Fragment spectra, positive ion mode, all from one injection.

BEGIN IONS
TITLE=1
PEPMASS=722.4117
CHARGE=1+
722.4141 100 precursor
532.2789 45 C29H39N3NaO5+
213.1254 15 C13H18NaO+
191.1434 2 C13H19O+
184.0733 1
END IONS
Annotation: [M+Na]+ of C42H57N3O6; best candidate, uncertain: Antioxidant TH-1790, Cc1cc(C(C)(C)C)c(O)c(C)c1Cn1c(=O)n(Cc2c(C)cc(C(C)(C)C)c(O)c2C)c(=O)n(Cc2c(C)cc(C(C)(C)C)c(O)c2C)c1=O. Observed at 1834 s.
Structure candidates for C42H57N3O6 [M+Na]+, most likely first: 0.57 Antioxidant TH-1790, Cc1cc(C(C)(C)C)c(O)c(C)c1Cn1c(=O)n(Cc2c(C)cc(C(C)(C)C)c(O)c2C)c(=O)n(Cc2c(C)cc(C(C)(C)C)c(O)c2C)c1=O; 0.04 CCc1cc(Cn2c(=O)n(Cc3cc(CC)c(O)c(C(C)(C)C)c3)c(=O)n(Cc3cc(CC)c(O)c(C(C)(C)C)c3)c2=O)cc(C(C)(C)C)c1O; 0.04 CC(C)c1cc(Cn2c(=O)n(Cc3cc(C(C)C)c(O)c(C(C)C)c3)c(=O)n(Cc3cc(C(C)C)c(O)c(C(C)C)c3)c2=O)cc(C(C)C)c1O; 0.35 none of these

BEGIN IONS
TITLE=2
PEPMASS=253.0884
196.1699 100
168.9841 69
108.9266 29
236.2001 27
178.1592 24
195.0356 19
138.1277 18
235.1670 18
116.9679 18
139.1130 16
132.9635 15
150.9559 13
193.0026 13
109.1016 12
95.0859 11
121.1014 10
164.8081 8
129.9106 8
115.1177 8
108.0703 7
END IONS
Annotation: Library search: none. No confident formula. By mass alone: 121.1014 C9H13+, 109.1016 C8H13+, 95.0859 C7H11+. Observed at 1669 s.

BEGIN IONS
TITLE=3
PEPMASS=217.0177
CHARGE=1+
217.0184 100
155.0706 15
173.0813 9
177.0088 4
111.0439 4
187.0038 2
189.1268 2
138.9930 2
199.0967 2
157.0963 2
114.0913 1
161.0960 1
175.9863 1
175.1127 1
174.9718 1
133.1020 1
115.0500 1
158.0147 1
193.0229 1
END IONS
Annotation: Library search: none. No confident formula. By mass alone: 111.0439 C6H7O2+. Observed at 1710 s.

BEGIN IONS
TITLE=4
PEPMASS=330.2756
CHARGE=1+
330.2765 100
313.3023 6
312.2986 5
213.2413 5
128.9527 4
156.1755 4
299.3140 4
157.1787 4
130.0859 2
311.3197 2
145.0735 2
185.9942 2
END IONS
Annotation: The ion is C20H37NNaO+. Another ion of the same compound would help confirm this. Observed at 1682 s.

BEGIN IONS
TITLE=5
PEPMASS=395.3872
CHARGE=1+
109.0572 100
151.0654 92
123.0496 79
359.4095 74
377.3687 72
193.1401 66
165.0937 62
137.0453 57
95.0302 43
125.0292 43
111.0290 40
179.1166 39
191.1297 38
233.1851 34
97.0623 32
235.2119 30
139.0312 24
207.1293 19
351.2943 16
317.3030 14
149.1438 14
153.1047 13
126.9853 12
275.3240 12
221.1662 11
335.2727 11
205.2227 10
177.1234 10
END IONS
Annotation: Ion formula probably C26H51O2+. A better scan would help confirm this. Much of the strong signal is not assigned to this ion. Observed at 1783 s.

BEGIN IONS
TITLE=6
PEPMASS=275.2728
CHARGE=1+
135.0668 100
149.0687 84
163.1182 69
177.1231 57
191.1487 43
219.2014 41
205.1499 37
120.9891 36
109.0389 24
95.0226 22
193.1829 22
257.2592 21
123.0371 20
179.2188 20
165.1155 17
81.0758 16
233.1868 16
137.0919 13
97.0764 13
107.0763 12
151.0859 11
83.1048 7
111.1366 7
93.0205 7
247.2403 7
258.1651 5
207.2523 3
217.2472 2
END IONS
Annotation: The ion is C20H35+. A better scan would help confirm this. Much of the strong signal is not assigned to this ion. Observed at 1826 s.

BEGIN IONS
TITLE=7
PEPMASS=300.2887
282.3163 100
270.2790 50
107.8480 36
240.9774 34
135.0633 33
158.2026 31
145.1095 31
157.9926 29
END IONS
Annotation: The ion is C18H38NO2+. Observed at 1696 s.

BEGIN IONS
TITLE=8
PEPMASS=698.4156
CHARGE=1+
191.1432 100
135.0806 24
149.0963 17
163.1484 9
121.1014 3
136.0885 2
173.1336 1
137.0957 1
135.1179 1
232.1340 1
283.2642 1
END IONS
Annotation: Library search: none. Ranked ion formulas (unconfirmed): C40H61NO7P+ 0.21. By mass alone: 163.1484 C12H19+, 149.0963 C10H13O+, 135.0806 C9H11O+. Observed at 1750 s.

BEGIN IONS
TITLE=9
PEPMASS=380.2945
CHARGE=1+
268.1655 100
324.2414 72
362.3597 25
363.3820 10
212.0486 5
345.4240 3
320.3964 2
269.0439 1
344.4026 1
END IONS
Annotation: The ion is C26H38NO+. A better scan would help confirm this. Much of the strong signal is not assigned to this ion. Observed at 1638 s.

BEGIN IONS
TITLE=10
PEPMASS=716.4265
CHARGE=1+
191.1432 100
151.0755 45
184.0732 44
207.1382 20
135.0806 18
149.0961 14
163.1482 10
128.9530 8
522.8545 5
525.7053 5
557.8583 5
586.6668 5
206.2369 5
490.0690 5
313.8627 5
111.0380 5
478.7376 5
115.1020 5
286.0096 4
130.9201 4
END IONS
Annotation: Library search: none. No confident formula. By mass alone: 163.1482 C12H19+, 149.0961 C10H13O+, 135.0806 C9H11O+. Observed at 1741 s.

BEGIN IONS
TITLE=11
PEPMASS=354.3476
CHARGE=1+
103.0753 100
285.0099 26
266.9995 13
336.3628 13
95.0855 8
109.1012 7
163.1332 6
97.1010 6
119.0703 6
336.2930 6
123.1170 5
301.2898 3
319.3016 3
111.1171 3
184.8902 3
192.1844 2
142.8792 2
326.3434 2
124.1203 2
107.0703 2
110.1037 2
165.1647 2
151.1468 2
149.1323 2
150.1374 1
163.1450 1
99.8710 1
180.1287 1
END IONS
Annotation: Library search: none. No confident formula. By mass alone: 119.0703 C5H11O3+, 109.1012 C8H13+, 103.0753 C5H11O2+, 97.1010 C7H13+, 95.0855 C7H11+. Observed at 1645 s.

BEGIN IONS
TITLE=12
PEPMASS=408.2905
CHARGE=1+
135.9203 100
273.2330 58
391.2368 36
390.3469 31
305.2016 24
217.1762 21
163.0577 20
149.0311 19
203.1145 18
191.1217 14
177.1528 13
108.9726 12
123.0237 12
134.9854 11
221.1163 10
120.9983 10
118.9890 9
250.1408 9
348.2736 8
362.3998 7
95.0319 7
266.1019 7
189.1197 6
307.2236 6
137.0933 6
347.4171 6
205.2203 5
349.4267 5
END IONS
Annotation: The ion is C24H42NO2S+. A better scan would help confirm this. Much of the strong signal is not assigned to this ion. Observed at 1688 s.

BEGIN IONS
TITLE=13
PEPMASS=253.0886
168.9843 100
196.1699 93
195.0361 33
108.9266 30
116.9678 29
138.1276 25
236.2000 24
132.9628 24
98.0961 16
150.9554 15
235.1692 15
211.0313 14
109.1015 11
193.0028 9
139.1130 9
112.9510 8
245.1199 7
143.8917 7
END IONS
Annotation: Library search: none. No confident formula. By mass alone: 109.1015 C8H13+. Observed at 1756 s.

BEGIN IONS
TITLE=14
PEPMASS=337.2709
337.2717 100 precursor
307.2798 4
123.1168 2 C9H15+
109.1008 1 C8H13+
95.0855 1 C7H11+
319.2986 1
137.1329 1 C10H17+
97.1005 1 C7H13+
281.2680 1
111.1170 1 C8H15+
121.1017 1 C9H13+
92.9378 1
168.1213 1
275.9748 1
END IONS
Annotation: Ion formula probably C19H38NaO3+. Another ion of the same compound would help confirm this. Observed at 1726 s.

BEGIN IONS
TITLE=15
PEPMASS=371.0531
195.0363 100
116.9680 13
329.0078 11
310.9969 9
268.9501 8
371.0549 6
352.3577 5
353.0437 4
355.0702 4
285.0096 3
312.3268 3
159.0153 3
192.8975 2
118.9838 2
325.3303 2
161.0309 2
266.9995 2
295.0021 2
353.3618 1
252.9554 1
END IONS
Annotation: Likely metal adduct ion. A better scan would help confirm this. Observed at 1838 s.

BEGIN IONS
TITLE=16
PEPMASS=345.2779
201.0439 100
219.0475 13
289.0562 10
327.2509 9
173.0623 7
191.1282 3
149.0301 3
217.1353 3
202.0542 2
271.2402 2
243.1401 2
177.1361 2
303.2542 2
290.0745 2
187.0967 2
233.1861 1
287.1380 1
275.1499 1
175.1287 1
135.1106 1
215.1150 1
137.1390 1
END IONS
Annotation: The ion is C23H37O2+. A better scan would help confirm this. Much of the strong signal is not assigned to this ion. Observed at 1807 s.

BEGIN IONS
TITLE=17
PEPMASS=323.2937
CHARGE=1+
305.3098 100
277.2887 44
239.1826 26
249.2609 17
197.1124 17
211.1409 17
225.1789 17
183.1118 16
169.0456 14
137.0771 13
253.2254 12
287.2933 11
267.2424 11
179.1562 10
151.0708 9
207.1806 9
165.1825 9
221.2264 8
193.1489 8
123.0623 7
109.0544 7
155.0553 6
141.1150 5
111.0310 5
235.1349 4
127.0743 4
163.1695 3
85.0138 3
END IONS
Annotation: Ion formula probably C21H39O2+. Much of the strong signal is not assigned to this ion. Observed at 1669 s.

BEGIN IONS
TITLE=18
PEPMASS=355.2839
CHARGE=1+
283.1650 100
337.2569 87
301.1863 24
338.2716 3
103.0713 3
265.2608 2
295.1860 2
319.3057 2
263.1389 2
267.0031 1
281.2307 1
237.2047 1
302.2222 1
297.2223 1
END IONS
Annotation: The ion is C21H39O4+. A better scan would help confirm this. Much of the strong signal is not assigned to this ion. Observed at 1713 s.

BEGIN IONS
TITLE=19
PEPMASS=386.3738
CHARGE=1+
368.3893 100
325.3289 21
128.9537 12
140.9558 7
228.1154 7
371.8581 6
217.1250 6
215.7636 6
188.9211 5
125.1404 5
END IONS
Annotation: The ion is C22H48N3O2+. A better scan would help confirm this. Observed at 1693 s.

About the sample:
Sample origin: Homo sapiens
Instrument: LTQ Orbitrap Velos
Study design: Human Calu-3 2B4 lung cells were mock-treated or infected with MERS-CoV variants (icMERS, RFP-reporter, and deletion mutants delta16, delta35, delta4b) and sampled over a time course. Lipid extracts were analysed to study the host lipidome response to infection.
Sample metadata: treatment: MERS-CoV delta16 mutant infection; method: lipidomics, positive mode; time: 12 hours; material: Calu-3 2B4 cells
Data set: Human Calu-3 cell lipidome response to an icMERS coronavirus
